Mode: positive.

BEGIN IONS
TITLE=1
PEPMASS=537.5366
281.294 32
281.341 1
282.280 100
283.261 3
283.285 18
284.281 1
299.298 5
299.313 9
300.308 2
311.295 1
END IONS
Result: Tentatively N-[2-(hexadecanoylamino)ethyl]hexadecanamide, CCCCCCCCCCCCCCCC(=O)NCCNC(=O)CCCCCCCCCCCCCCC or a related isomer (C34H68N2O2, [M+H]+). Confidence 0.66. It comes off at 4.8 min. CE 20.
Ranked candidates for C34H68N2O2 [M+H]+: N-[2-(hexadecanoylamino)ethyl]hexadecanamide, CCCCCCCCCCCCCCCC(=O)NCCNC(=O)CCCCCCCCCCCCCCC 0.66; none of these 0.34
Annotated peaks: 281.294: C18H37N2+; 282.280: C18H36NO+

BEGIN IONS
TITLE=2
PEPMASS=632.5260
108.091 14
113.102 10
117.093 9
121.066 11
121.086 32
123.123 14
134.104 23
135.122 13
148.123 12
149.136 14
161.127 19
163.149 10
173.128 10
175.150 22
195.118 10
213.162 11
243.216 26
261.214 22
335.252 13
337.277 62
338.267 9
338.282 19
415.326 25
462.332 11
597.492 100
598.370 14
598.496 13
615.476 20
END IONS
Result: Best ion formula, uncertain: C39H70NO5+. It comes off at 4.8 min. CE 20.

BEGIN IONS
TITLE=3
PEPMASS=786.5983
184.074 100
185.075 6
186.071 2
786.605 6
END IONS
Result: Best ion formula, uncertain: C44H85NO8P+. Class: Glycerophospholipids. Confidence 0.86. It comes off at 4.9 min. CE 20.
Annotated peaks: 184.074: C5H15NO4P+; 786.605: C44H85NO8P+ (precursor)

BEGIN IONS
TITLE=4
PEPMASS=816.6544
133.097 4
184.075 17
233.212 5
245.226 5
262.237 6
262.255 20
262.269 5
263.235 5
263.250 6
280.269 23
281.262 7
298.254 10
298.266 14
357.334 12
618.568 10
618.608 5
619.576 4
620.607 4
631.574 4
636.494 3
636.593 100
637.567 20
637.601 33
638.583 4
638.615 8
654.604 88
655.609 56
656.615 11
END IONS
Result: A weak lead: HexCer 40:1;O4, C46H89NO10, [M+H]+. Confidence 0.63. It comes off at 5.0 min. CE 20.
Annotated peaks: 184.075: C12H10NO+; 233.212: C13H29O3+; 245.226: C18H29+; 262.237: C14H32NO3+; 262.255: C18H32N+; 263.235: C18H31O+; 298.254: C21H32N+; 298.266: C22H34+•; 357.334: C22H45O3+; 618.568: C36H76NO6+; 636.593: C40H78NO4+; 654.604: C40H80NO5+; 656.615: C40H82NO5+

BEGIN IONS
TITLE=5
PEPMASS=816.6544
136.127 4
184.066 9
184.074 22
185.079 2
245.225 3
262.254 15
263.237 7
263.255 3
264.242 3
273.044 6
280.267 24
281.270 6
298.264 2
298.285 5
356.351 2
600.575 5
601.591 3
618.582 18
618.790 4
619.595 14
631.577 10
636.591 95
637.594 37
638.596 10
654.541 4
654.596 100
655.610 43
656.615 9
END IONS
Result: A weak lead: HexCer 40:1;O4, C46H89NO10, [M+H]+. Confidence 0.65. It comes off at 5.0 min. CE 20.
Annotated peaks: 184.074: C9H12O4+•; 262.254: C18H32N+; 263.237: C18H31O+; 618.582: C40H76NO3+; 636.591: C40H78NO4+; 654.596: C44H78O3+•

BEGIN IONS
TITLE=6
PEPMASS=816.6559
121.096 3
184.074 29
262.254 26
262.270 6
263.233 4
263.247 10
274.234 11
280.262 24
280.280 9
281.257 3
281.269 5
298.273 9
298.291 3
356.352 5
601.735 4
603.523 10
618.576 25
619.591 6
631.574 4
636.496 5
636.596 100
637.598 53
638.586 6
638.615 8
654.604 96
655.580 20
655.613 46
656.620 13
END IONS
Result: A weak lead: HexCer 40:1;O4, C46H89NO10, [M+H]+. Confidence 0.64. It comes off at 5.0 min. CE 20.
Annotated peaks: 184.074: C9H12O4+•; 262.254: C18H32N+; 280.262: C18H34NO+; 298.273: C18H36NO2+; 356.352: C22H46NO2+; 603.523: C35H71O7+; 618.576: C44H74O+•; 636.596: C40H78NO4+; 638.586: C43H76NO2+; 654.604: C40H80NO5+; 656.620: C40H82NO5+

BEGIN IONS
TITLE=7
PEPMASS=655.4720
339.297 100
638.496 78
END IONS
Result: Best ion formula, uncertain: C39H68KO5+. This ion alone may not settle the call. It comes off at 5.0 min. CE 20.

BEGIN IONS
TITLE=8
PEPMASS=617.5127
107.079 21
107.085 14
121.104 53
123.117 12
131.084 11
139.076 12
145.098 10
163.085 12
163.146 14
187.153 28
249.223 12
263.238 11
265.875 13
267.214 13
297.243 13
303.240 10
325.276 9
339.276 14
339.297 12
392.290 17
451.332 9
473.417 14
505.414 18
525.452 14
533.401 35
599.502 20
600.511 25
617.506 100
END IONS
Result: Mass differences fit H2O to 599.502. Fragments with one fitting formula: 123.117 C9H15+, 107.085 C8H11+. Formula: undetermined. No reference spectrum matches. It comes off at 5.1 min. CE 20.

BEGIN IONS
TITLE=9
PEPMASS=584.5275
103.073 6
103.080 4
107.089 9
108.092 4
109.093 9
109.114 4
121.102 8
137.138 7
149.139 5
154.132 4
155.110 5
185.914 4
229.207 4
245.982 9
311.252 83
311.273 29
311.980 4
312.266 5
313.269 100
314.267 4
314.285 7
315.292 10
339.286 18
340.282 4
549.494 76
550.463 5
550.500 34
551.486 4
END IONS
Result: Composition C35H70NO5+; not identified further. This scan alone may not settle the call. Some main peaks are unassigned, so the spectrum may be mixed. It comes off at 5.1 min. CE 20.

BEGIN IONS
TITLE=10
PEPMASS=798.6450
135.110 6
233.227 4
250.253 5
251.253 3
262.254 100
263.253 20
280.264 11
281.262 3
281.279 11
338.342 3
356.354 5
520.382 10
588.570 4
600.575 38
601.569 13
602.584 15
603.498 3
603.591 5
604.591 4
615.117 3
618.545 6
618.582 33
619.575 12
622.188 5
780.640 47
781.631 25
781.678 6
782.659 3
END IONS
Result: A weak lead: HexCer 40:2;O3, C46H87NO9, [M+H]+. Confidence 0.59. It comes off at 5.1 min. CE 20.
Annotated peaks: 233.227: C17H29+; 250.253: C17H32N+; 262.254: C18H32N+; 280.264: C18H34NO+; 356.354: C22H46NO2+; 520.382: C27H54NO8+; 588.570: C39H74NO2+; 600.575: C40H74NO2+; 601.569: C44H73+; 602.584: C40H76NO2+; 618.545: C39H72NO4+; 618.582: C40H76NO3+; 780.640: C46H86NO8+

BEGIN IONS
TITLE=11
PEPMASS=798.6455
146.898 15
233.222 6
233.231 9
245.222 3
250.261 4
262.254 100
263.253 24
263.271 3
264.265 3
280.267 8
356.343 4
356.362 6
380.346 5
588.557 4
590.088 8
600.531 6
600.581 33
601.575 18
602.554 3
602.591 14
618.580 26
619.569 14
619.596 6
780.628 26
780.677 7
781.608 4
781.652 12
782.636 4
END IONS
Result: A weak lead: HexCer 40:2;O3, C46H87NO9, [M+H]+. This scan alone may not settle the call. Confidence 0.64. It comes off at 5.2 min. CE 20.
Annotated peaks: 262.254: C18H32N+; 600.581: C41H76O2+•; 602.591: C40H76NO2+; 618.580: C40H76NO3+

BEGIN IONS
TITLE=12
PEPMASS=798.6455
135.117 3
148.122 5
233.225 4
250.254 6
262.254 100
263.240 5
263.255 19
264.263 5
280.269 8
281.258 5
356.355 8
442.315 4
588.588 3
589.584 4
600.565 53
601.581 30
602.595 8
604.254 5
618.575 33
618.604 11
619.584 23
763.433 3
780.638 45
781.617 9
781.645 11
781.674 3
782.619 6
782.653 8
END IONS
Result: A weak lead: HexCer 40:2;O3, C46H87NO9, [M+H]+. Confidence 0.57. It comes off at 5.2 min. CE 20.
Annotated peaks: 233.225: C17H29+; 250.254: C17H32N+; 262.254: C18H32N+; 442.315: C24H44NO6+; 601.581: C40H75NO2+•; 618.575: C44H74O+•; 619.584: C44H75O+; 780.638: C46H86NO8+; 781.617: C46H85O9+; 781.645: C46H87NO8+•; 782.619: C45H84NO9+

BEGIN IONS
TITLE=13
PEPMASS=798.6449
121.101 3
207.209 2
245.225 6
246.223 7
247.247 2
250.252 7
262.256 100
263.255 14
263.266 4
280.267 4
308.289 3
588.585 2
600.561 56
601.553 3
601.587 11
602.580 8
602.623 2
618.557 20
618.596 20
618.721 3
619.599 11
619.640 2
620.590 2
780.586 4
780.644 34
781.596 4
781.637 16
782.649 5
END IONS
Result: Composition C46H88NO9+; not identified further. It comes off at 5.2 min. CE 20.

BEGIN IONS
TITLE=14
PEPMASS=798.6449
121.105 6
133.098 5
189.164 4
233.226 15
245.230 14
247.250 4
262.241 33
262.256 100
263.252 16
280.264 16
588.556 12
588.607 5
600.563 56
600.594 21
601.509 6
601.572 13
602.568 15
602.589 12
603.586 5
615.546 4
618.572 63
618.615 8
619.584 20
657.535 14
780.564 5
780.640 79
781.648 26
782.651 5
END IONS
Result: Composition C46H88NO9+; not identified further. Class: Sphingolipids. Confidence 0.99. It comes off at 5.2 min. CE 20.
Annotated peaks: 189.164: C14H21+; 233.226: C17H29+; 280.264: C18H34NO+; 588.556: C35H74NO5+; 588.607: C40H78NO+; 600.563: C44H72+•; 600.594: C37H78NO4+; 601.572: C44H73+; 602.589: C40H76NO2+; 603.586: C44H75+; 618.572: C44H74O+•; 618.615: C41H80NO2+; 619.584: C44H75O+; 780.640: C46H86NO8+; 781.648: C46H87NO8+•

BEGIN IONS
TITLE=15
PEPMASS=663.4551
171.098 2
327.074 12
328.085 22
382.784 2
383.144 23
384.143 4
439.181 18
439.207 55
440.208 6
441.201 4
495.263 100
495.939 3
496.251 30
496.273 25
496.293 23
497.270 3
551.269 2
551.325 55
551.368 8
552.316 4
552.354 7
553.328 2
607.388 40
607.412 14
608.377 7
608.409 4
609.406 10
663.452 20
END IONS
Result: Composition C42H64O4P+; not identified further. This scan alone may not settle the call. It comes off at 5.2 min. CE 20.

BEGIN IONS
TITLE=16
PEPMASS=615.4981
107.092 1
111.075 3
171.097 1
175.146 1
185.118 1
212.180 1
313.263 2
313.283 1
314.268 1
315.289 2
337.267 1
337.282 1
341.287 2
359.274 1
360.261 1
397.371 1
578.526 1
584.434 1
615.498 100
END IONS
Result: Composition C37H68NaO5+; not identified further. This ion alone may not settle the call. It comes off at 5.2 min. CE 20.

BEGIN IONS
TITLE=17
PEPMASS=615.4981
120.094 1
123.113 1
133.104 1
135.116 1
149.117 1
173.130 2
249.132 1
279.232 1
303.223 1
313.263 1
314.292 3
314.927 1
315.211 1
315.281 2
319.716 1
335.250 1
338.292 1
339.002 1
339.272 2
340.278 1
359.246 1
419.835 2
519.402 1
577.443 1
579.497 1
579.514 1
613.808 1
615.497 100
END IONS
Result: Composition C37H68NaO5+; not identified further. This ion alone may not settle the call. It comes off at 5.2 min. CE 20.

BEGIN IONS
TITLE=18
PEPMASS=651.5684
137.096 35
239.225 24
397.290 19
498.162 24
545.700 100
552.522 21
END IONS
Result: Best ion formula, uncertain: C39H75N2O5+. This ion alone may not settle the call. Some main peaks are unassigned, so the spectrum may be mixed. It comes off at 5.2 min. CE 20.

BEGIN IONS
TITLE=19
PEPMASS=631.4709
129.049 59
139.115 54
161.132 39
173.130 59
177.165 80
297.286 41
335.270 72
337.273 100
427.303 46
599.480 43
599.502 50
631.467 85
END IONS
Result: Composition C37H68KO5+; not identified further. This ion alone may not settle the call. It comes off at 5.2 min. CE 20.

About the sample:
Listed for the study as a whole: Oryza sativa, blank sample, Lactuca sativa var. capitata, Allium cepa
Mass spectrometer: Waters Xevo G2 Q-Tof
This injection: tissue: seed; organism: Zea mays subsp. Mays
Study: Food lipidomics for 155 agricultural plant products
